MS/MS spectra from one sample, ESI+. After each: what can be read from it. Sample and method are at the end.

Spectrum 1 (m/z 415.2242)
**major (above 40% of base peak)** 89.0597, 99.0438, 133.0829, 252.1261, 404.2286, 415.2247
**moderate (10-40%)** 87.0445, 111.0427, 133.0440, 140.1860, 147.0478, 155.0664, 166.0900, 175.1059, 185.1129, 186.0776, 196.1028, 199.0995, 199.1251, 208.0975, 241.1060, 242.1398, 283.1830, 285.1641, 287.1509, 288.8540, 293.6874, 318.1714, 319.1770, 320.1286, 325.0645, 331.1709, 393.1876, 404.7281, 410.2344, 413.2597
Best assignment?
By mass alone: 99.0438 C5H7O2+, 89.0597 C4H9O2+. Possible markers: 89.0597 (polyethylene glycol unit). No confident formula. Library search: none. Retention time: 2.3 min.

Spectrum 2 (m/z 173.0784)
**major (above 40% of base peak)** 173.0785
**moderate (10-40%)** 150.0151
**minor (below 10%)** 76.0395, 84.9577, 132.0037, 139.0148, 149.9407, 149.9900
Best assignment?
The ion is C6H14NaO4+. This ion alone may not settle the call. Retention time: 2.0 min.

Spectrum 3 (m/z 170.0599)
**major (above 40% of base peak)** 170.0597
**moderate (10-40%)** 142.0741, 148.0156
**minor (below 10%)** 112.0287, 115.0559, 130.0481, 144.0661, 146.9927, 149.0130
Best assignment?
The ion is C11H8NO+. This ion alone may not settle the call. Retention time: 1.8 min.

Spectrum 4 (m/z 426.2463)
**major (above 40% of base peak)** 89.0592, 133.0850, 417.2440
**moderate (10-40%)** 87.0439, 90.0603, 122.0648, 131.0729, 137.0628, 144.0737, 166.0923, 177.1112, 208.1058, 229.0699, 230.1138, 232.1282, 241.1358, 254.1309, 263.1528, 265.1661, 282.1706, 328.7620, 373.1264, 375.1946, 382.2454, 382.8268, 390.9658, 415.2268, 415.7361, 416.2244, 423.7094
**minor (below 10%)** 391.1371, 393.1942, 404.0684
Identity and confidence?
By mass alone: 89.0592 C4H9O2+, 87.0439 C4H7O2+. Possible markers: 89.0592 (polyethylene glycol unit). No confident formula. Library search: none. Retention time: 2.3 min.

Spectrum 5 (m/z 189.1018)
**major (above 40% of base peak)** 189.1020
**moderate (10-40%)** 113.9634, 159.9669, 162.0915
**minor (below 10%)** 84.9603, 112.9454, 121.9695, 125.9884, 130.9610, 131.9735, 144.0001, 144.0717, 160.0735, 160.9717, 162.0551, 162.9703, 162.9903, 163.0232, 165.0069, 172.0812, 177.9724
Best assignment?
Neutral losses: HCN to 162.0915. Tentative composition C11H13N2O+. This scan alone may not settle the call. Retention time: 1.4 min.

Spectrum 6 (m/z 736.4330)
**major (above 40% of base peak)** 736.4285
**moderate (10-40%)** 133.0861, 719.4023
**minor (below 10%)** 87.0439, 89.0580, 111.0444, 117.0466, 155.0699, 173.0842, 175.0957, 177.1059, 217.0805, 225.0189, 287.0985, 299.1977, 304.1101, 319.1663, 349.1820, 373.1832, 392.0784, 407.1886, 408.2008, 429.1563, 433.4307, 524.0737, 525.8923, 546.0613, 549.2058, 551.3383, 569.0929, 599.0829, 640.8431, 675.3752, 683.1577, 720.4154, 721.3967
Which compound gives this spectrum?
By mass alone: 155.0699 C8H11O3+, 87.0439 C4H7O2+. No confident formula. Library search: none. Retention time: 2.3 min.

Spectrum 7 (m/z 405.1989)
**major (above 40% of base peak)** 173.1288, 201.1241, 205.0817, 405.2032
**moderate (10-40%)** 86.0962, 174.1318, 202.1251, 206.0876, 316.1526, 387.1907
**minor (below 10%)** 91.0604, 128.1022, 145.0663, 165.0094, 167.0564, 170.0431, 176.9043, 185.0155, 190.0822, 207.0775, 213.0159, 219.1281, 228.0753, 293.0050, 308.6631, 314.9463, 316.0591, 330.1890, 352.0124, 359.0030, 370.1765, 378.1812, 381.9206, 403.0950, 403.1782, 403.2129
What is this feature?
By mass alone: 167.0564 C6H7N4O2+, 86.0962 C5H12N+. Possible markers: 86.0962 (leucine or isoleucine immonium). No confident formula. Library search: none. Retention time: 1.8 min.

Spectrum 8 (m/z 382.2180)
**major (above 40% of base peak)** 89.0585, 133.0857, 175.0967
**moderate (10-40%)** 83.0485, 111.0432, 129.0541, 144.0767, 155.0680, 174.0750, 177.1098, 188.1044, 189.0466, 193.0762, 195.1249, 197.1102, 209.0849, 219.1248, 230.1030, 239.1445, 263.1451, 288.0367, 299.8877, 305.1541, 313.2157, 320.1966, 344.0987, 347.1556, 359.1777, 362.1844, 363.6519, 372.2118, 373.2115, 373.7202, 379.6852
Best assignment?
By mass alone: 144.0767 C5H10N3O2+, 133.0857 C6H13O3+, 129.0541 C6H9O3+, 83.0485 C5H7O+. Possible markers: 133.0857 (polyethylene glycol unit). No confident formula. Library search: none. Retention time: 2.3 min.

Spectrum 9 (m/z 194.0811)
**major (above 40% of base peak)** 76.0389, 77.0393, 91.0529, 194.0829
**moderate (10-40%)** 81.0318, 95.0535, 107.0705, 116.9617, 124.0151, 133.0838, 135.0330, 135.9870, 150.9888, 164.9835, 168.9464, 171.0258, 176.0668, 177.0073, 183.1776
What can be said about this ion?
C10H12NO3+; most likely C10H11NO3 as [M+H]+. No structure assigned. Retention time: 2.1 min.

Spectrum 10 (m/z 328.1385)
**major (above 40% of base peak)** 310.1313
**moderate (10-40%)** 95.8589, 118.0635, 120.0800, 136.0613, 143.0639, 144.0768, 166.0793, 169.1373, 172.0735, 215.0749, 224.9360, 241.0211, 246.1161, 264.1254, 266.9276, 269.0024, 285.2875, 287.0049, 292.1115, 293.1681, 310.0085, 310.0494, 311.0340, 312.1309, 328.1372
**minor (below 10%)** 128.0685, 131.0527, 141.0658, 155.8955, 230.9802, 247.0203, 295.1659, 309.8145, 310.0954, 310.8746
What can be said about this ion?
Tentative composition C15H22NO7+. This scan alone may not settle the call. Retention time: 1.6 min.

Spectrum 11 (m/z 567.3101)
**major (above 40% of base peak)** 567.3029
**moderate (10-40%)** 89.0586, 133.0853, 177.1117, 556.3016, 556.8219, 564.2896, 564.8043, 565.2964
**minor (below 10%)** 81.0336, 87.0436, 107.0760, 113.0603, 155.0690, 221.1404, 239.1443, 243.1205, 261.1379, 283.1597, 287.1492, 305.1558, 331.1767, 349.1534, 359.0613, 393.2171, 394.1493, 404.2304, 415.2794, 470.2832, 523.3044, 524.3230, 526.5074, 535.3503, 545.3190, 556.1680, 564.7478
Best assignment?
By mass alone: 133.0853 C6H13O3+, 87.0436 C4H7O2+, 81.0336 C5H5O+. Possible markers: 133.0853 (polyethylene glycol unit). No confident formula. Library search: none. Retention time: 2.3 min.

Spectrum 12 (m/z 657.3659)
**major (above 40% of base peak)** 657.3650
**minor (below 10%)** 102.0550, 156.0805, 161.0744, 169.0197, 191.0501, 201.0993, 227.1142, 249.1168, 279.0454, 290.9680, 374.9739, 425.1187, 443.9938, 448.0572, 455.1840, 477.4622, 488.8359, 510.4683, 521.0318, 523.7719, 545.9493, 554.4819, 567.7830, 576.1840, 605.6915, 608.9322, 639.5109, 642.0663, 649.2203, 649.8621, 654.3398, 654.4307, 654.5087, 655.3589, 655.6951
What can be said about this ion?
By mass alone: 156.0805 C11H10N+, 102.0550 C4H8NO2+. No confident formula. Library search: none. Retention time: 2.3 min.

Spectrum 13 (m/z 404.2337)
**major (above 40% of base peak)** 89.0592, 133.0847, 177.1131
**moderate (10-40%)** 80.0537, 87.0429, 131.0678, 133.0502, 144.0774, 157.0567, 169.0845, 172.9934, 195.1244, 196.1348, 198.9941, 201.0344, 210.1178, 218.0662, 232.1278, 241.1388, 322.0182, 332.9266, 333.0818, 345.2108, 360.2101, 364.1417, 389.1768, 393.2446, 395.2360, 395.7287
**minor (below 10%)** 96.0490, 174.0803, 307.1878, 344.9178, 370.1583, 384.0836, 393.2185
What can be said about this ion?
By mass alone: 133.0502 C6H5N4+, 89.0592 C4H9O2+. Possible markers: 89.0592 (polyethylene glycol unit). No confident formula. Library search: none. Retention time: 2.3 min.

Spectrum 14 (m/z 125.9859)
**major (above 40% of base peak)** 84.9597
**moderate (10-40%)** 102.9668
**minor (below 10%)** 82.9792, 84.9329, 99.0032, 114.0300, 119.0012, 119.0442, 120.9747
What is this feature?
Likely calcium adduct ion: CaC3H4NO2+. This scan alone may not settle the call. Retention time: 1.4 min.

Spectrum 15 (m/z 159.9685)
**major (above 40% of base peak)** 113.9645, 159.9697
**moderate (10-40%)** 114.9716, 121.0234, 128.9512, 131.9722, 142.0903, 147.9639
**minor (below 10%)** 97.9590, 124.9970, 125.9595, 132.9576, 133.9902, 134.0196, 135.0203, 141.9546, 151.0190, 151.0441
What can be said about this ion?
Reads as inorganic or metal-containing ion. This scan alone may not settle the call. Retention time: 1.6 min.

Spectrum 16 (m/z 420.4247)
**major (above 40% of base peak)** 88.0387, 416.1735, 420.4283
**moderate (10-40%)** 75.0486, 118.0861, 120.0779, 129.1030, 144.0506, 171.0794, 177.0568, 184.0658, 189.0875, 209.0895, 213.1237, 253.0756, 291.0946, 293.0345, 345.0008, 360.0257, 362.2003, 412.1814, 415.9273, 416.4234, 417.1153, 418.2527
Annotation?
By mass alone: 118.0861 C5H12NO2+, 88.0387 C3H6NO2+. No confident formula. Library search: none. Retention time: 2.1 min.

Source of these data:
Species: Mus musculus
Acquired on: maXis
Health: autism spectrum disorder model
Project: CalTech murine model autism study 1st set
